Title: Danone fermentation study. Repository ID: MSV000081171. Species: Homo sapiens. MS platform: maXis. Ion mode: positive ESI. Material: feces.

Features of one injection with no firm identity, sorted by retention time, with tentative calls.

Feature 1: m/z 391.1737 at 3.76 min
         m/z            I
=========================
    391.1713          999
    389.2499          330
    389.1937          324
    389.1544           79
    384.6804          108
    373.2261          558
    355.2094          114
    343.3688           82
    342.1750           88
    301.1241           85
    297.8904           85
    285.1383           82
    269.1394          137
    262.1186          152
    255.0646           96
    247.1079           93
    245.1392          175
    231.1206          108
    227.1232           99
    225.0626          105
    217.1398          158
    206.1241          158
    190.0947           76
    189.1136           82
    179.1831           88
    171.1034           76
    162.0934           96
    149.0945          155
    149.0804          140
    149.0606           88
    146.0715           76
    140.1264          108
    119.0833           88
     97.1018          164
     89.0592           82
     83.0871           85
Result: By mass alone: 97.1018 C7H13+, 89.0592 C4H9O2+. No confident formula. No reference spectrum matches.

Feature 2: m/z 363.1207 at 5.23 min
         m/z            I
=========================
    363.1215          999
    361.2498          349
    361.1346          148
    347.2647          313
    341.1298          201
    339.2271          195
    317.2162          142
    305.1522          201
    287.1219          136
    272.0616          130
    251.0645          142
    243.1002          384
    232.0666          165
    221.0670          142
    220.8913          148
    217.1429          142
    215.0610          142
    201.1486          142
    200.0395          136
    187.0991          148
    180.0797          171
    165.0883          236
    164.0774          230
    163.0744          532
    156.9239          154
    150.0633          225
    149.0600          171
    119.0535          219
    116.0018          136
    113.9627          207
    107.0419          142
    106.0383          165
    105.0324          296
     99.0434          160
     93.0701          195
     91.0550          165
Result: Tentative composition C20H20NaO5+. Some main peaks are unassigned, so the spectrum may be mixed.

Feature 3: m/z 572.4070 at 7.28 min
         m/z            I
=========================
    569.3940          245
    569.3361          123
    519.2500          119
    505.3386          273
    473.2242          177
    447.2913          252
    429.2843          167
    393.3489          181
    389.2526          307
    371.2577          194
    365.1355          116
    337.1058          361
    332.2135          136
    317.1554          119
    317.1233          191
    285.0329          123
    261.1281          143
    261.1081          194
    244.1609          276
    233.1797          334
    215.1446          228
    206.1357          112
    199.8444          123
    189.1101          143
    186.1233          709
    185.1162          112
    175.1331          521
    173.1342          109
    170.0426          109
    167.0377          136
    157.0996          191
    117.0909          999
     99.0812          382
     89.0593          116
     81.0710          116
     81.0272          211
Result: By mass alone: 99.0812 C6H11O+, 89.0593 C4H9O2+. No confident formula. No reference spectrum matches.

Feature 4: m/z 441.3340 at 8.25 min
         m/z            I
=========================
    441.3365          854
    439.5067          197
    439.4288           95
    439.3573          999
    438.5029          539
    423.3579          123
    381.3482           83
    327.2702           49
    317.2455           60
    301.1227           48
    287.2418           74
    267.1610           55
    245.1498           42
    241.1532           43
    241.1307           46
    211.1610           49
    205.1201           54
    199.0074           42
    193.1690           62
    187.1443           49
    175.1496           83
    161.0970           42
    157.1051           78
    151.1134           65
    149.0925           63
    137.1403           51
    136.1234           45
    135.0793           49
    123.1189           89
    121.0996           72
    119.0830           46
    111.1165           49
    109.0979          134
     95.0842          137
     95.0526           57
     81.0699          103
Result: Tentative composition C29H45O3+. This scan alone may not settle the call. Some main peaks are unassigned, so the spectrum may be mixed.

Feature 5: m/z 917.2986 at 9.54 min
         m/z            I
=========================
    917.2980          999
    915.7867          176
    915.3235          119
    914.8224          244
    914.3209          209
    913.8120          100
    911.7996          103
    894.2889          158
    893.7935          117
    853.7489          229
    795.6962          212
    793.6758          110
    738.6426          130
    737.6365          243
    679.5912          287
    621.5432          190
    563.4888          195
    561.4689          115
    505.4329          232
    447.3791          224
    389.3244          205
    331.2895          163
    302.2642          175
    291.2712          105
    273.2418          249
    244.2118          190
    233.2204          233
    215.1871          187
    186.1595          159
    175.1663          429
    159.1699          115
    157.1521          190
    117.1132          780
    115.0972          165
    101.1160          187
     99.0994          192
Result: By mass alone: 117.1132 C4H13N4+, 115.0972 C4H11N4+. No confident formula. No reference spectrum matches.

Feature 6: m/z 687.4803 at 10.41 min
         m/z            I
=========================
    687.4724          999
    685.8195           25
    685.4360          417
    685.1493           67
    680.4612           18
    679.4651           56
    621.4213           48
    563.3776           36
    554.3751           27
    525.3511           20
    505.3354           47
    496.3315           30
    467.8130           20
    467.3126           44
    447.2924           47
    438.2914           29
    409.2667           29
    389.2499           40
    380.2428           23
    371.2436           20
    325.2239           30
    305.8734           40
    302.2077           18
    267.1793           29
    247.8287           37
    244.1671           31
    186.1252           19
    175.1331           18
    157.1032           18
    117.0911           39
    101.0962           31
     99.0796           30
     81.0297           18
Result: By mass alone: 117.0911 C6H13O2+, 101.0962 C6H13O+. No confident formula. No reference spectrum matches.
